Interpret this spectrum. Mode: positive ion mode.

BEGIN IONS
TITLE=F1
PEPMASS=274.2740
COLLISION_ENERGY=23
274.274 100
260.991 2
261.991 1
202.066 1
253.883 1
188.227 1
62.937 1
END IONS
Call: Tentative composition C16H36NO2+. This scan alone may not settle the call. Retention time: 125 s.

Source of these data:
Organism: Homo sapiens
Mass spectrometer: Thermo Orbitrap Exploris 240
Time: 72 hours post infection
Strain: HFF-hTERT fibroblasts
Treatment: HCMV infection (TB40/E-GFP)
Material: cultured fibroblast cells
Run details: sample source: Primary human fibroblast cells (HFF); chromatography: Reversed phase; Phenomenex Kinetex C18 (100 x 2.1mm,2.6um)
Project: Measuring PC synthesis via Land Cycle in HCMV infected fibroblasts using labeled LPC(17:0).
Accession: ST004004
